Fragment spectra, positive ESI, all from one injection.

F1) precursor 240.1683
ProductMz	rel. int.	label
53.0373	0.056	C4H5+
56.0122	0.232	C2H2NO+
56.0488	1.000	C3H6N+
57.0515	0.070
58.0649	0.103	C3H8N+
70.0641	0.022
77.0370	0.020
84.0432	0.239	C4H6NO+
85.0405	0.012
111.8944	0.017
124.0230	0.025
128.8902	0.019
144.0709	0.011
Best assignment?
Ion formula probably C12H22N3O2+. This scan alone may not settle the call. Retention time: 67 s.

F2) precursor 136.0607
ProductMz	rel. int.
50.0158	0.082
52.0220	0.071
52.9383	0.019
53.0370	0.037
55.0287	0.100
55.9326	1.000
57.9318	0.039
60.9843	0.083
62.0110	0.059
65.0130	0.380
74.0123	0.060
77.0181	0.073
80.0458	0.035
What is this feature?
Ion formula probably C5H6N5+. Much of the strong signal is not assigned to this ion. Retention time: 65 s.

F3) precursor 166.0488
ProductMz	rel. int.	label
50.0164	0.150
51.0233	0.701	C4H3+
52.0175	0.138	C3H2N+
52.0293	0.181
53.0008	0.295	C3HO+
53.0379	1.000	C4H5+
54.0319	0.309
55.0131	0.175
65.0360	0.332
67.0164	0.456	C4H3O+ (loss of C4H5NO2)
67.0400	0.242
75.0153	0.300
80.0472	0.167
What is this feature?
Ion formula probably C8H8NO3+. This scan alone may not settle the call. Retention time: 34 s.
Chance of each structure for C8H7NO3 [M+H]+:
4-Pyridoxolactone, Cc1ncc2c(c1O)C(=O)OC2: 0.16
5-amino-4-hydroxy-3H-2-benzofuran-1-one, Nc1ccc2c(c1O)COC2=O: 0.05
not listed: 0.79

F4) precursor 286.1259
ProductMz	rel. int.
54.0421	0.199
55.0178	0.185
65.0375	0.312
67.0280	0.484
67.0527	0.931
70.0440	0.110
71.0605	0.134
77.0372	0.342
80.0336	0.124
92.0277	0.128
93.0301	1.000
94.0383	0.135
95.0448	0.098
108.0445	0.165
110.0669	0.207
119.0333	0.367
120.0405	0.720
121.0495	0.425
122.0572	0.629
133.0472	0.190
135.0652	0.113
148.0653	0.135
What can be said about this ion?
By mass alone: 71.0605 C3H7N2+, 67.0280 C3H3N2+, 55.0178 C3H3O+. Retention time: 56 s.

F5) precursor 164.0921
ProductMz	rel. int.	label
50.0152	0.093
51.0227	0.221	C4H3+
52.0172	0.108	C3H2N+
53.0011	0.073
53.0153	0.223
53.0400	0.327	C4H5+
54.0185	0.087
54.0311	0.105
55.0271	0.083
65.0142	0.398	C3HN2+ (loss of C4H9N3)
66.0202	1.000
67.0292	0.229	C3H3N2+ (loss of C4H7N3)
68.0364	0.499
68.0528	0.082
77.0117	0.062	C4HN2+ (loss of C3H9N3)
79.0252	0.103
80.0323	0.098
92.0228	0.334	C4H2N3+ (loss of C3H8N2)
93.0318	0.353
94.0373	0.155
108.0473	0.101
122.0490	0.229
Best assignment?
Likely 6-dimethylaminopurine, CN(C)c1ncnc2nc[nH]c12 (C7H9N5, [M+H]+). Retention time: 34 s.
Chance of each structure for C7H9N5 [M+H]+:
6-dimethylaminopurine, CN(C)c1ncnc2nc[nH]c12: 0.84
not listed: 0.16

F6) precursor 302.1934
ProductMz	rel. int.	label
52.9995	0.156
53.0370	0.196	C4H5+
55.0554	0.184	C4H7+
56.0548	0.147
58.0641	1.000	C3H8N+
66.0453	0.152
67.0520	0.267
69.0556	0.075
70.0654	0.068	C4H8N+
71.0716	0.111
72.9381	0.070
79.0541	0.461	C6H7+
81.0678	0.399
84.0802	0.558	C5H10N+
91.0514	0.123
93.0692	0.104	C7H9+
102.0935	0.289
112.8954	0.189
128.8919	0.063
139.8843	0.127
220.2168	0.055
279.7129	0.132
What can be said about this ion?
Likely formula C15H27NO5 ([M+H]+, ion C15H28NO5+). Retention time: 45 s.
Chance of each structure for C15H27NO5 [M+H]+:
CC1(C)CC(OC(=O)CCC(=O)O)CC(C)(C)N1CCO: 0.11
CC1(C)CC(O)CC(C)(C)N1CCOC(=O)CCC(=O)O: 0.04
not listed: 0.85

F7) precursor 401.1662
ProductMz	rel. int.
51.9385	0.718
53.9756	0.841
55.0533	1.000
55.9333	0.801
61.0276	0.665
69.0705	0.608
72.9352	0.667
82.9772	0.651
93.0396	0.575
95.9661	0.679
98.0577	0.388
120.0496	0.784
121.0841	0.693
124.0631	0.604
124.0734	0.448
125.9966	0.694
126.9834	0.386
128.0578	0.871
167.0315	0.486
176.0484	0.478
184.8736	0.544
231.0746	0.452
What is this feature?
By mass alone: 121.0841 C5H13O3+, 69.0705 C5H9+, 61.0276 C2H5O2+, 55.0533 C4H7+. Retention time: 78 s.

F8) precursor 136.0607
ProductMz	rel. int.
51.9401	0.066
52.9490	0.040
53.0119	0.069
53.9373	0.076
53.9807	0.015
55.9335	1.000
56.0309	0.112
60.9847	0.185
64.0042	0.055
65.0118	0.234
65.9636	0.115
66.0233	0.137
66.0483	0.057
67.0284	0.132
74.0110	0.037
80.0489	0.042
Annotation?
Ion formula probably C5H6N5+. Much of the strong signal is not assigned to this ion. Retention time: 36 s.

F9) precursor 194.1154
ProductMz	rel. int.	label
51.0221	1.000	C4H3+
52.0238	0.158
55.0161	0.406	C3H3O+
58.0668	0.564
63.0227	0.594	C5H3+
66.0406	0.231
68.0244	0.377
77.0361	0.290
78.0455	0.452
89.0369	0.670	C7H5+
90.0493	0.047
95.8724	0.428
102.9312	0.120
Best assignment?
Ion formula probably C11H16NO2+. Retention time: 9 s.

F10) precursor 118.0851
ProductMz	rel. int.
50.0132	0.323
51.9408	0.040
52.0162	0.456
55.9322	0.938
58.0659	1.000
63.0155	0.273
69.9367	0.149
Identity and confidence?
Composition C5H12NO2+; not identified further. This scan alone may not settle the call. Much of the strong signal is not assigned to this ion. Retention time: 45 s.

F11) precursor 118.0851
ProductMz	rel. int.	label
55.9328	0.416
58.0645	1.000	C3H8N+ (loss of C2H4O2)
71.9258	0.131
112.7996	0.031
Which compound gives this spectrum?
Composition C5H12NO2+; not identified further. Likely class: Carboxylic acids and derivatives. Retention time: 30 s.

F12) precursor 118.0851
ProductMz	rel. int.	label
50.0151	0.313
51.0227	1.000	C4H3+ (loss of CH9NO2)
51.0809	0.034
52.0306	0.026
55.9334	0.083
57.0557	0.106
58.0624	0.173
59.9276	0.218
62.0122	0.172
63.0210	0.074
63.9409	0.143
65.0119	0.073
74.0120	0.233
What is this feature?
Composition C5H12NO2+; not identified further. This scan alone may not settle the call. Retention time: 77 s.

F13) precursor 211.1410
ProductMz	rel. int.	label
51.0197	0.170
52.0218	0.059
53.0381	0.082	C4H5+
55.0151	0.119
56.9631	0.573
58.9947	0.138
62.0162	0.078
68.0472	0.103
70.0639	1.000	C4H8N+
70.9410	0.076
78.0434	0.185
78.9848	0.067
115.0515	0.316	C4H7N2O2+ (loss of C7H12)
141.0526	0.080
180.0754	0.095
Annotation?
Likely formula C11H18N2O2 ([M+H]+, ion C11H19N2O2+). This scan alone may not settle the call. Retention time: 77 s.
Chance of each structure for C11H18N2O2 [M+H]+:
Cyclo(proline-leucine), CC(C)CC1NC(=O)C2CCCN2C1=O: 0.18
not listed: 0.82

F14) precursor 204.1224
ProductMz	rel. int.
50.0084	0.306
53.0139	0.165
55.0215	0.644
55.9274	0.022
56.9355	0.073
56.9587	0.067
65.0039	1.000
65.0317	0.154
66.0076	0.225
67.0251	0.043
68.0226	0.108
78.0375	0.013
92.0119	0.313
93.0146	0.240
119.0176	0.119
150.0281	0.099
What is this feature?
Ion formula probably C10H14N5+. This scan alone may not settle the call. Much of the strong signal is not assigned to this ion. Retention time: 71 s.

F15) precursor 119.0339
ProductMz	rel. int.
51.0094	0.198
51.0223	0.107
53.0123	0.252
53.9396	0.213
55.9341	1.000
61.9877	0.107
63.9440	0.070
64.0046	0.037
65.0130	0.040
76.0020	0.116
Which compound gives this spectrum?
Composition C5H3N4+; not identified further. This scan alone may not settle the call. Much of the strong signal is not assigned to this ion. Retention time: 26 s.

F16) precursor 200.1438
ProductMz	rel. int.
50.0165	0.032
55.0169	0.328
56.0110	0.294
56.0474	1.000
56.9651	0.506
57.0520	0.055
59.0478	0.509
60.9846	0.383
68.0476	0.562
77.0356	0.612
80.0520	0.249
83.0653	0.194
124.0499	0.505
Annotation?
Unknown. Retention time: 39 s.

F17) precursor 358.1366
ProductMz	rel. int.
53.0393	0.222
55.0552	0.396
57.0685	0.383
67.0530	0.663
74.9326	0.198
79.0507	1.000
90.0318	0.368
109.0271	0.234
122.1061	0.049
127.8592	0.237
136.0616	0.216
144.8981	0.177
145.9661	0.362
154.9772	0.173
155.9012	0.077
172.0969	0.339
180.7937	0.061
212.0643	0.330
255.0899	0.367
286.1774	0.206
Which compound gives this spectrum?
By mass alone: 57.0685 C4H9+, 55.0552 C4H7+, 53.0393 C4H5+. Retention time: 58 s.

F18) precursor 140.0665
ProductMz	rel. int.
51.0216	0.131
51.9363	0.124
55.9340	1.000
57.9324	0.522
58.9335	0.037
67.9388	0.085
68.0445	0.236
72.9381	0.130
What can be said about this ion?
Likely inorganic or metal-containing ion. Retention time: 43 s.

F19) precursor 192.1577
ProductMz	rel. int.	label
51.0215	1.000	C4H3+
52.0247	0.462
53.0387	0.508	C4H5+
54.0338	0.184	C3H4N+
55.0165	0.217	C3H3O+
55.0395	0.156
57.0561	0.079
58.0650	0.693	C3H8N+
62.0147	0.217
63.0231	0.335	C5H3+
65.0363	0.180
70.0642	0.475	C4H8N+
77.0375	0.747	C6H5+
78.0378	0.217
79.0558	0.130
80.0112	0.229
80.0492	0.700	C5H6N+
89.0374	0.349
90.0412	0.064
92.0228	0.186
107.0755	0.058
Best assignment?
Ion formula probably C9H22NO3+. This scan alone may not settle the call. Retention time: 24 s.
Chance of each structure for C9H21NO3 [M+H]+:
Triisopropanolamine, CC(O)CN(CC(C)O)CC(C)O: 0.14
not listed: 0.86

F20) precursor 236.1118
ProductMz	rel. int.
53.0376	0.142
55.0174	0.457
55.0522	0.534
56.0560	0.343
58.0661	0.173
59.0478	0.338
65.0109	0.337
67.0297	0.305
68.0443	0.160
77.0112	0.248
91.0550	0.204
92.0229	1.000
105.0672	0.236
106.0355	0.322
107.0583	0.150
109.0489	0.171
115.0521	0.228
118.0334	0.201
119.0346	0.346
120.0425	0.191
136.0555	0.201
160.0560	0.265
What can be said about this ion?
By mass alone: 67.0297 C3H3N2+, 59.0478 C3H7O+, 58.0661 C3H8N+, 55.0174 C3H3O+. Retention time: 23 s.

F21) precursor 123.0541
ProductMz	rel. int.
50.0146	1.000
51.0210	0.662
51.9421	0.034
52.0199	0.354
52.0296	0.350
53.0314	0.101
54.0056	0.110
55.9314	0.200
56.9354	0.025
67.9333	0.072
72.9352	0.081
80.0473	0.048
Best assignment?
Composition C6H7N2O+; not identified further. This scan alone may not settle the call. Much of the strong signal is not assigned to this ion. Retention time: 32 s.

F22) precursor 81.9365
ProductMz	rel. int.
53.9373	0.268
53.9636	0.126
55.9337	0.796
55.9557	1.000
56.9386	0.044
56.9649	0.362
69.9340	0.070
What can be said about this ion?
Likely inorganic or metal-containing ion. Retention time: 20 s.

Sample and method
Organism: Antarctic bacteria
MS platform: Agilent QTOF
Study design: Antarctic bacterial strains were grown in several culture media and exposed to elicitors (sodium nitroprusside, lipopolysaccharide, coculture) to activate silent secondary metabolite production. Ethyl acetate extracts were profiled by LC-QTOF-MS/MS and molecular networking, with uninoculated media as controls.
Run details: treatment: sodium nitroprusside (SNP); medium: ISP4
Title: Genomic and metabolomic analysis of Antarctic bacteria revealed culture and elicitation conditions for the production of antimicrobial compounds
